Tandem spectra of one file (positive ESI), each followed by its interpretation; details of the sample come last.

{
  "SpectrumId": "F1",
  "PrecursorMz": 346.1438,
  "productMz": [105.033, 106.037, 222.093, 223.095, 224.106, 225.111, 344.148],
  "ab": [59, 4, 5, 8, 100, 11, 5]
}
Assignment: Ion C22H20NO3+, likely [M+H]+ of C22H19NO3; structure open. Confidence 0.86. Observed at 376 s.
Chance of each structure for C22H19NO3 [M+H]+: (2-benzamido-1-phenylethyl) benzoate, O=C(NCC(OC(=O)c1ccccc1)c1ccccc1)c1ccccc1: 30% | none of these: 70%

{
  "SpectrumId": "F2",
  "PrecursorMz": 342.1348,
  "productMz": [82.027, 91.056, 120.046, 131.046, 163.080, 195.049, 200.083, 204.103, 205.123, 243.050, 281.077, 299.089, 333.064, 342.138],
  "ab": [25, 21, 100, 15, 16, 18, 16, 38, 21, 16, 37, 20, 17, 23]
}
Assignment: Ion formula probably C19H20NO5+. A better scan would help confirm this. Much of the strong signal is not assigned to this ion. Observed at 372 s.

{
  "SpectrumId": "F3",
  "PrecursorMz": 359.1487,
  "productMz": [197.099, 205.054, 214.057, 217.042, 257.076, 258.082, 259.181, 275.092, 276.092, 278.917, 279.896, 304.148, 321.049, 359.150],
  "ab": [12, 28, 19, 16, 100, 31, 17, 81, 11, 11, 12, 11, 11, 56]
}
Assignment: Ion formula probably C20H23O6+. A better scan would help confirm this. Much of the strong signal is not assigned to this ion. Observed at 384 s.

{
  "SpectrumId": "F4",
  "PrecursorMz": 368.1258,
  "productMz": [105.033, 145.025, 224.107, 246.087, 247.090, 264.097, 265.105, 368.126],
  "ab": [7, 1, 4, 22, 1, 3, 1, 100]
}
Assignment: Ion C22H19NNaO3+, likely [M+Na]+ of C22H19NO3; structure open. This ion alone may not settle the call. Confidence 0.80. Observed at 376 s.

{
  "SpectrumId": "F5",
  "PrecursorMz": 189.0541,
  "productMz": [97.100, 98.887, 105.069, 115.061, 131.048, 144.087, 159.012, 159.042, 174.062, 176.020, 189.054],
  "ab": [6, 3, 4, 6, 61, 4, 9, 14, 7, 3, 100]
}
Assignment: Ion formula probably C11H9O3+. Confidence 0.73. Observed at 382 s.
Chance of each structure for C11H8O3 [M+H]+: benzo[g][1,3]benzodioxol-7-ol, Oc1ccc2c3c(ccc2c1)OCO3: 13% | Oc1ccc2c3c(cccc13)OCO2: 5% | C=C1CC2(C3C#C3)OCOC2=CC1=O: 5% | C1=CC2OC1c1cc3c(cc12)OCO3: 3% | none of these: 74%

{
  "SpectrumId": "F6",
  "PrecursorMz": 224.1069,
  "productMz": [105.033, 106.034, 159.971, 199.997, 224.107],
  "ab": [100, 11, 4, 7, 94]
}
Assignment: Ion formula C15H14NO+; adduct and structure open. A better scan would help confirm this. Confidence 0.98. Observed at 375 s.

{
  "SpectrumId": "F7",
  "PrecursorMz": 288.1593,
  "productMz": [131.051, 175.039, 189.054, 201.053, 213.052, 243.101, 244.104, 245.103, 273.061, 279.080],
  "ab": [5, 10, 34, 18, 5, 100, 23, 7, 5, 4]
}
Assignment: Precursor loses C2H7N to 243.101. Ion formula C17H22NO3+; adduct and structure open. A better scan would help confirm this. Confidence 0.96. Observed at 364 s.

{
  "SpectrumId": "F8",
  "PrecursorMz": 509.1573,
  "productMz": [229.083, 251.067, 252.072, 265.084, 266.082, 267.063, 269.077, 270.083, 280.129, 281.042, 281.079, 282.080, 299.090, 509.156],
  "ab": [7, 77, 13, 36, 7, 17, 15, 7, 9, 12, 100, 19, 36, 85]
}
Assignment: Ion C29H26NaO7+, likely [M+Na]+ of C29H26O7; structure open. Confidence 0.88. Observed at 374 s.

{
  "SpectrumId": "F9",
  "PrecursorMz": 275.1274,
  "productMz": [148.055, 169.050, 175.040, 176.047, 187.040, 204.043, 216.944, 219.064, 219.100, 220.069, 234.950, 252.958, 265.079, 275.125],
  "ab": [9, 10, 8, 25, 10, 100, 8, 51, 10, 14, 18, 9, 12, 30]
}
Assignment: Precursor loses C4H8 to 219.064. Ion C16H19O4+, likely [M+H]+ of C16H18O4; structure open. Confidence 0.87. Observed at 376 s.
Chance of each structure for C16H18O4 [M+H]+: O-Methylcedrelopsin, COc1cc2ccc(=O)oc2c(CC=C(C)C)c1OC: 14% | Coumurrayin, COc1cc(OC)c2ccc(=O)oc2c1CC=C(C)C: 12% | 6,7-dimethoxy-5-prenyl coumarin, COc1cc2oc(=O)ccc2c(CC=C(C)C)c1OC: 4% | 5,6-dimethoxy-8-(3-methylbut-2-enyl)chromen-2-one, COc1cc(CC=C(C)C)c2oc(=O)ccc2c1OC: 4% | none of these: 66%

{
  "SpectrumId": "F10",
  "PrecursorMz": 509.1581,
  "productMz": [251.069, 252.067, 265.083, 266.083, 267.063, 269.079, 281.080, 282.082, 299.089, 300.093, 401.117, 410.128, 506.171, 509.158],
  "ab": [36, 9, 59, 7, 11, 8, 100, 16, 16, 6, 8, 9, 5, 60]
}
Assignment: Ion C29H26NaO7+, likely [M+Na]+ of C29H26O7; structure open. Confidence 0.89. Observed at 373 s.

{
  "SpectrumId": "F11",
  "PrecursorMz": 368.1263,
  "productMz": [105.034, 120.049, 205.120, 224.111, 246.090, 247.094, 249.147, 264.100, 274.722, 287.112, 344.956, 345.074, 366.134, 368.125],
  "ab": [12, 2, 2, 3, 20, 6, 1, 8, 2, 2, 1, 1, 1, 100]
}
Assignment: Ion C22H19NNaO3+, likely [M+Na]+ of C22H19NO3; structure open. This ion alone may not settle the call. Confidence 0.80. Observed at 375 s.

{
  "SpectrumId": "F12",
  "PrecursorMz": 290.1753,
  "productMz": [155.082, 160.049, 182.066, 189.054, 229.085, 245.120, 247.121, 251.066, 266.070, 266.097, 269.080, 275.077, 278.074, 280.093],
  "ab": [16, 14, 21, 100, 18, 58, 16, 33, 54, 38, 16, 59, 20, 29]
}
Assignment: Ion formula probably C17H24NO3+. Much of the strong signal is not assigned to this ion. Observed at 381 s.

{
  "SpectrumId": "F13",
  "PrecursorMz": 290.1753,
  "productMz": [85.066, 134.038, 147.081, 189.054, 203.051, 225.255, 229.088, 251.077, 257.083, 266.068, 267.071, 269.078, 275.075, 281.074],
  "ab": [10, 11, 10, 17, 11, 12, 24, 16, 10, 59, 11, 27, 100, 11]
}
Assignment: Ion formula C17H24NO3+; adduct and structure open. A better scan would help confirm this. Much of the strong signal is not assigned to this ion. Observed at 382 s.

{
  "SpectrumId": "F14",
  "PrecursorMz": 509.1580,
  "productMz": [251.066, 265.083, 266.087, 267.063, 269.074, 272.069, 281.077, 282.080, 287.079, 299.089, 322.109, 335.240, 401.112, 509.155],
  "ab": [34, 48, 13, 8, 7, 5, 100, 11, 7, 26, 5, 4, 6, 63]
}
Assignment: Ion C29H26NaO7+, likely [M+Na]+ of C29H26O7; structure open. Confidence 0.89. Observed at 371 s.

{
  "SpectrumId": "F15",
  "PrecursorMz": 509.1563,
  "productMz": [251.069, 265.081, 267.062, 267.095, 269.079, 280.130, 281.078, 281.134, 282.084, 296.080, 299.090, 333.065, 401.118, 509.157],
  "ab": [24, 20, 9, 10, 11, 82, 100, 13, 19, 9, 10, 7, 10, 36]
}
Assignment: Ion C29H26NaO7+, likely [M+Na]+ of C29H26O7; structure open. A better scan would help confirm this. Confidence 0.86. Observed at 375 s.

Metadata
Source: Citrus sinensis
MS platform: maXis 4G
Preparation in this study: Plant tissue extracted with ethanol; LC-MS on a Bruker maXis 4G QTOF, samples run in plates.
Hlb disease rating: 1
Genotype: rootstock: Sour Orange
Strain: Parson Brown
Material: Roots
Health: Non-Survivor
Title: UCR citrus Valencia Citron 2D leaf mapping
Keywords: citrus, HLB, greening, leaf, orange, citron
